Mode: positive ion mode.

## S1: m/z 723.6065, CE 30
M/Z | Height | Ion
95.0856 | 82 | C7H11+
107.0856 | 68 | C8H11+
109.1013 | 170 | C8H13+
121.1013 | 78 | 
163.1487 | 65 | C12H19+
180.8927 | 86 | 
218.0877 | 77 | 
301.2139 | 1592 | C18H30NaO2+
723.6055 | 9999 | C49H80NaO2+ (precursor)
Annotation?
C49H80NaO2+; most likely C49H80O2 as [M+Na]+. No structure assigned. Elutes at 611 s.

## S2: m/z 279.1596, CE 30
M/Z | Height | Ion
149.0236 | 9999 | C8H5O3+
Best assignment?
Tentatively Dibutyl phthalate, CCCCOC(=O)c1ccccc1C(=O)OCCCC or a related isomer (C16H22O4, [M+H]+). Class: Benzene and substituted derivatives. Elutes at 604 s.
Ranked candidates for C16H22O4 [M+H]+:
  Dibutyl phthalate, CCCCOC(=O)c1ccccc1C(=O)OCCCC 0.45
  Diisobutyl phthalate, CC(C)COC(=O)c1ccccc1C(=O)OCC(C)C 0.04
  Octyl hydrogen phthalate, CCCCCCCCOC(=O)c1ccccc1C(=O)O 0.04
  none of these 0.47

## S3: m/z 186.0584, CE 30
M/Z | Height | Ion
93.0575 | 114 | C6H7N+•
106.0653 | 632 | C7H8N+ (CH4O2S lost)
168.0478 | 193 | C8H10NOS+ (H2O lost)
186.0583 | 9999 | C8H12NO2S+ (precursor)
What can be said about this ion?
Best ion formula, uncertain: C8H12NO2S+. This spectrum alone may not be enough to confirm it. Elutes at 614 s.

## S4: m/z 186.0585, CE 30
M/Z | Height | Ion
93.0574 | 110 | C6H7N+•
106.0654 | 630 | C7H8N+ (CH4O2S lost)
168.0478 | 208 | C8H10NOS+ (H2O lost)
186.0584 | 9999 | C8H12NO2S+ (precursor)
Which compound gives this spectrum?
Best ion formula, uncertain: C8H12NO2S+. This spectrum alone may not be enough to confirm it. Elutes at 601 s.

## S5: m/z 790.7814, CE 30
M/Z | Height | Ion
81.0700 | 9999 | C6H9+
93.0700 | 2632 | C7H9+
95.0856 | 7299 | C7H11+
105.0701 | 1750 | C8H9+
107.0857 | 3469 | C8H11+
109.1013 | 5707 | C8H13+
119.0857 | 2357 | C9H11+
121.1014 | 5473 | 
123.1170 | 2519 | C9H15+
135.1171 | 2724 | C10H15+
149.1328 | 3811 | C11H17+
161.1327 | 2055 | C12H17+
163.1483 | 1976 | C12H19+
189.1640 | 1721 | C14H21+
What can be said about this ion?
Best ion formula, uncertain: C55H100NO+. Elutes at 615 s.

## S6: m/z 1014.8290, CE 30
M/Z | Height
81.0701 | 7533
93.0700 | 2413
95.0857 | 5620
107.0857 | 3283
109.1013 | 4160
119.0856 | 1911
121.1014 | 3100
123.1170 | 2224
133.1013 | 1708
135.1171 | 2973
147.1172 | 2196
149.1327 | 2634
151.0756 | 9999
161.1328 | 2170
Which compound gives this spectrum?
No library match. No confident formula. Low-mass fragments fit 161.1328 C12H17+, 151.0756 C9H11O2+, 149.1327 C11H17+, 147.1172 C11H15+, 135.1171 C10H15+, 133.1013 C10H13+, 123.1170 C9H15+, 119.0856 C9H11+, 109.1013 C8H13+, 107.0857 C8H11+, 95.0857 C7H11+, 93.0700 C7H9+, 81.0701 C6H9+. Elutes at 610 s.

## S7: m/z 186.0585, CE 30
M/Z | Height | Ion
93.0575 | 119 | C6H7N+•
106.0653 | 612 | C7H8N+ (CH4O2S lost)
168.0479 | 163 | C8H10NOS+ (H2O lost)
186.0583 | 9999 | C8H12NO2S+ (precursor)
What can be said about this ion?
Best ion formula, uncertain: C8H12NO2S+. This spectrum alone may not be enough to confirm it. Elutes at 604 s.

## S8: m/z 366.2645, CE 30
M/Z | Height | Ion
88.1122 | 9999 | C5H14N+
What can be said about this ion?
Best ion formula, uncertain: C21H36NO4+. Elutes at 602 s.

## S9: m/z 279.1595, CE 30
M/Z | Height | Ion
149.0236 | 9999 | C8H5O3+
Best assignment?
Tentatively Dibutyl phthalate, CCCCOC(=O)c1ccccc1C(=O)OCCCC or a related isomer (C16H22O4, [M+H]+). Class: Benzene and substituted derivatives. Elutes at 614 s.
Ranked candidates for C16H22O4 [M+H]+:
  Dibutyl phthalate, CCCCOC(=O)c1ccccc1C(=O)OCCCC 0.47
  Diisobutyl phthalate, CC(C)COC(=O)c1ccccc1C(=O)OCC(C)C 0.05
  Octyl hydrogen phthalate, CCCCCCCCOC(=O)c1ccccc1C(=O)O 0.04
  none of these 0.44

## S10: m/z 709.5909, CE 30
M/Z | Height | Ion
81.0700 | 76 | C6H9+
95.0856 | 134 | C7H11+
109.1013 | 173 | C8H13+
121.1012 | 117 | 
123.1171 | 86 | C9H15+
135.1168 | 70 | C10H15+
149.1326 | 135 | C11H17+
203.1804 | 99 | C15H23+
301.2142 | 1621 | C18H30NaO2+
709.5905 | 9999 | C48H78NaO2+ (precursor)
Best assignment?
C48H78NaO2+; most likely C48H78O2 as [M+Na]+. No structure assigned. This ion alone may not settle the call. Elutes at 599 s.

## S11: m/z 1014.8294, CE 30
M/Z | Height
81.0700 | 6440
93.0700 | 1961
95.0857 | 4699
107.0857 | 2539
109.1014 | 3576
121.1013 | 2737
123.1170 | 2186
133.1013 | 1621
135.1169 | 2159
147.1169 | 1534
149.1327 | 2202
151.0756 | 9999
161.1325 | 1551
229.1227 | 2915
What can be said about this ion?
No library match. No confident formula. Low-mass fragments fit 161.1325 C12H17+, 151.0756 C9H11O2+, 149.1327 C11H17+, 147.1169 C11H15+, 135.1169 C10H15+, 133.1013 C10H13+, 123.1170 C9H15+, 109.1014 C8H13+, 107.0857 C8H11+, 95.0857 C7H11+, 93.0700 C7H9+, 81.0700 C6H9+. Elutes at 615 s.

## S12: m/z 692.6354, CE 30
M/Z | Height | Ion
81.0699 | 2888 | C6H9+
95.0857 | 3508 | C7H11+
109.1013 | 3217 | C8H13+
121.1012 | 1642 | 
123.1169 | 2119 | C9H15+
135.1169 | 2510 | C10H15+
147.1170 | 2267 | C11H15+
149.1326 | 2612 | C11H17+
161.1326 | 2790 | C12H17+
175.1485 | 1942 | C13H19+
189.1642 | 1561 | C14H21+
203.1797 | 1553 | C15H23+
395.3672 | 4917 | C29H47+
397.3833 | 9999 | C29H49+
Identity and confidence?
C47H82NO2+; most likely C47H78O2 as [M+NH4]+. No structure assigned. Elutes at 615 s.
Ranked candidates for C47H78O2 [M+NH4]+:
  CCCCCC=CCC=CCC=CCCCCC(=O)OC1CCC2(C)C(=CCC3C2CCC2(C)C(C(C)CCC(CC)C(C)C)CCC32)C1 0.30
  CCCCCC=CCC=CCC=CCC=CCCCC(=O)OC1CCC2(C)C(CCC3C2CCC2(C)C(C(C)CCCC(C)C)CCC32)C1 0.06
  CCC=CCC=CCC=CCCCCCCCCC(=O)OC1CCC2(C)C(=CCC3C2CCC2(C)C(C(C)CCC(C)C(C)C)CCC32)C1 0.05
  none of these 0.59

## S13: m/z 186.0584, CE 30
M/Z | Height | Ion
93.0575 | 113 | C6H7N+•
106.0653 | 623 | C7H8N+ (CH4O2S lost)
168.0479 | 213 | C8H10NOS+ (H2O lost)
186.0583 | 9999 | C8H12NO2S+ (precursor)
Annotation?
Best ion formula, uncertain: C8H12NO2S+. This spectrum alone may not be enough to confirm it. Elutes at 609 s.

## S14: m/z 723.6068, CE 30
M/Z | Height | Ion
81.0700 | 93 | C6H9+
95.0856 | 145 | C7H11+
107.0858 | 74 | C8H11+
109.1013 | 121 | C8H13+
121.1014 | 63 | 
123.1167 | 88 | C9H15+
135.1172 | 78 | C10H15+
149.1329 | 85 | C11H17+
180.8907 | 97 | 
180.9116 | 73 | 
203.1791 | 69 | C15H23+
301.2141 | 1476 | C18H30NaO2+
723.6058 | 9999 | C49H80NaO2+ (precursor)
Which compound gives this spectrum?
C49H80NaO2+; most likely C49H80O2 as [M+Na]+. No structure assigned. Elutes at 606 s.

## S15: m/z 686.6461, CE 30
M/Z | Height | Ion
71.0856 | 411 | C5H11+
83.0856 | 762 | C6H11+
97.1014 | 705 | C7H13+
111.1169 | 648 | C8H15+
135.0806 | 671 | C9H11O+
149.0963 | 9999 | C10H13O+
151.1120 | 467 | C10H15O+
153.0912 | 1122 | C9H13O2+
165.0912 | 4272 | C10H13O2+
167.1068 | 2197 | C10H15O2+
391.3203 | 457 | C25H43O3+
403.3211 | 2381 | C26H43O3+
431.3886 | 2492 | C29H51O2+
669.6190 | 3047 | C45H81O3+ (NH3 lost)
What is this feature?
Tentatively CCCCCCCCCCCCCCCC(=O)Oc1c(C)c(C)c2c(c1C)CCC(C)(CCCC(C)CCCC(C)CCCC(C)C)O2 or a related isomer (C45H80O3, [M+NH4]+). Class: Prenol lipids. Elutes at 613 s.
Ranked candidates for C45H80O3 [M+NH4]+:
  CCCCCCCCCCCCCCCC(=O)Oc1c(C)c(C)c2c(c1C)CCC(C)(CCCC(C)CCCC(C)CCCC(C)C)O2 0.68
  CCCCCCCCCCCCCCCCC1(C)CCc2c(C)c(OC(=O)CCCCCCCCCCCCCCC)c(C)c(C)c2O1 0.10
  none of these 0.22

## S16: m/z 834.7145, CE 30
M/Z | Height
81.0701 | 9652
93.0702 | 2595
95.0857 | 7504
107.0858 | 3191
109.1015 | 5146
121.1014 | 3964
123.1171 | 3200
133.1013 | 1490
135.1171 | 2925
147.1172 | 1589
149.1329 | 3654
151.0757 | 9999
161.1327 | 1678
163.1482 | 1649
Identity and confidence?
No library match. No confident formula. Low-mass fragments fit 163.1482 C12H19+, 161.1327 C12H17+, 151.0757 C9H11O2+, 149.1329 C11H17+, 147.1172 C11H15+, 135.1171 C10H15+, 133.1013 C10H13+, 123.1171 C9H15+, 109.1015 C8H13+, 107.0858 C8H11+, 95.0857 C7H11+, 93.0702 C7H9+, 81.0701 C6H9+. Elutes at 603 s.

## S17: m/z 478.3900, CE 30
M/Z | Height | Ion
88.1123 | 9999 | C5H14N+
Which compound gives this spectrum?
Composition C29H52NO4+; not identified further. Class: Steroids and steroid derivatives. A better scan would help confirm this. Elutes at 610 s.

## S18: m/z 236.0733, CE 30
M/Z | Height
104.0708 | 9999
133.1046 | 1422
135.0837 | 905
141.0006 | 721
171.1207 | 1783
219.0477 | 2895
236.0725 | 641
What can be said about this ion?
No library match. No confident formula. Precursor loses NH3 to 219.0477. Low-mass fragments fit 104.0708 C4H10NO2+. Elutes at 600 s.

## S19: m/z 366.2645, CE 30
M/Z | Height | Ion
88.1123 | 9999 | C5H14N+
Annotation?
Best ion formula, uncertain: C21H36NO4+. Elutes at 608 s.

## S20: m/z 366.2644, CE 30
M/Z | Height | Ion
88.1122 | 9999 | C5H14N+
214.0478 | 511 | 
Best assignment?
Best ion formula, uncertain: C21H36NO4+. Elutes at 610 s.

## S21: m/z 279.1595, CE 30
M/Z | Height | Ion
149.0236 | 9999 | C8H5O3+
Annotation?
Tentatively Dibutyl phthalate, CCCCOC(=O)c1ccccc1C(=O)OCCCC or a related isomer (C16H22O4, [M+H]+). Class: Benzene and substituted derivatives. Elutes at 609 s.
Ranked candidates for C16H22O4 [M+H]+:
  Dibutyl phthalate, CCCCOC(=O)c1ccccc1C(=O)OCCCC 0.47
  Diisobutyl phthalate, CC(C)COC(=O)c1ccccc1C(=O)OCC(C)C 0.06
  Octyl hydrogen phthalate, CCCCCCCCOC(=O)c1ccccc1C(=O)O 0.05
  none of these 0.42

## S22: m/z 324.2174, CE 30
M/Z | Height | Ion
149.0237 | 9999 | C8H5O3+
203.9741 | 731 | 
205.0857 | 1048 | 
304.2002 | 1379 | 
What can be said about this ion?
[M+NH4]+ of C18H26O4; probably Dipentyl phthalate, CCCCCOC(=O)c1ccccc1C(=O)OCCCCC or a near isomer. Class: Benzene and substituted derivatives. Elutes at 603 s.

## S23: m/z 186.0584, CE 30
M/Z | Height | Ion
93.0574 | 98 | C6H7N+•
106.0653 | 612 | C7H8N+ (CH4O2S lost)
168.0480 | 213 | C8H10NOS+ (H2O lost)
186.0583 | 9999 | C8H12NO2S+ (precursor)
Best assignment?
Best ion formula, uncertain: C8H12NO2S+. This spectrum alone may not be enough to confirm it. Elutes at 607 s.

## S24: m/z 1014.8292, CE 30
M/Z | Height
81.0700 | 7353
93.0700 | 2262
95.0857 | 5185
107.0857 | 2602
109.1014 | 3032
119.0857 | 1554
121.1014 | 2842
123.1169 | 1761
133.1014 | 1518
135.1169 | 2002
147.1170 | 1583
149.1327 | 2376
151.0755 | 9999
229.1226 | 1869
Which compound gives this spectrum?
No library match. No confident formula. Low-mass fragments fit 151.0755 C9H11O2+, 149.1327 C11H17+, 147.1170 C11H15+, 135.1169 C10H15+, 133.1014 C10H13+, 123.1169 C9H15+, 119.0857 C9H11+, 109.1014 C8H13+, 107.0857 C8H11+, 95.0857 C7H11+, 93.0700 C7H9+, 81.0700 C6H9+. Elutes at 612 s.

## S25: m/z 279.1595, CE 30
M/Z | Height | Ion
149.0235 | 9999 | C8H5O3+
What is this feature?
Tentatively Dibutyl phthalate, CCCCOC(=O)c1ccccc1C(=O)OCCCC or a related isomer (C16H22O4, [M+H]+). Class: Benzene and substituted derivatives. Elutes at 611 s.
Ranked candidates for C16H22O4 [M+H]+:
  Dibutyl phthalate, CCCCOC(=O)c1ccccc1C(=O)OCCCC 0.47
  Diisobutyl phthalate, CC(C)COC(=O)c1ccccc1C(=O)OCC(C)C 0.06
  Octyl hydrogen phthalate, CCCCCCCCOC(=O)c1ccccc1C(=O)O 0.05
  none of these 0.42

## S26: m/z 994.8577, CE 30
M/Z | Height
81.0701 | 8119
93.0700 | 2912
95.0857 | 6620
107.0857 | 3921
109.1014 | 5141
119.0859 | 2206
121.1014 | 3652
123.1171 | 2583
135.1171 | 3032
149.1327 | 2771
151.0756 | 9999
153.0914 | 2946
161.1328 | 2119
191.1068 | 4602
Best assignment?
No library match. No confident formula. Low-mass fragments fit 161.1328 C12H17+, 153.0914 C9H13O2+, 151.0756 C9H11O2+, 149.1327 C11H17+, 135.1171 C10H15+, 123.1171 C9H15+, 119.0859 C9H11+, 109.1014 C8H13+, 107.0857 C8H11+, 95.0857 C7H11+, 93.0700 C7H9+, 81.0701 C6H9+. Elutes at 615 s.

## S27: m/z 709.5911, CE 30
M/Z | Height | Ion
215.2571 | 141 | 
301.2142 | 416 | C18H30NaO2+
709.5906 | 9999 | C48H78NaO2+ (precursor)
Which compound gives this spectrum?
C48H78NaO2+; most likely C48H78O2 as [M+Na]+. No structure assigned. This ion alone may not settle the call. Elutes at 607 s.

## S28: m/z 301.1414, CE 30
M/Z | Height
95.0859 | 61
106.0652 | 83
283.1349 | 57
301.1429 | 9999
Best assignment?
Best ion formula, uncertain: C16H22NaO4+. A better scan would help confirm this. Elutes at 608 s.

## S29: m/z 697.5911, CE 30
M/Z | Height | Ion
81.0701 | 80 | C6H9+
95.0856 | 103 | C7H11+
301.2146 | 130 | C18H30NaO2+
303.2301 | 217 | C18H32NaO2+
304.2043 | 52 | 
697.5903 | 9999 | C47H78NaO2+ (precursor)
What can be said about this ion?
Likely the lipid CE 20:3 (C47H78O2, [M+Na]+). This ion alone may not settle the call. Elutes at 615 s.

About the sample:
Organism or sample type: Arabidopsis thaliana
Acquired on: Thermo Q Exactive HF hybrid Orbitrap
Sample: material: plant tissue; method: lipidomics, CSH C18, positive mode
Data set: Arabidopsis Nit1 knockout metabolomics
Accession: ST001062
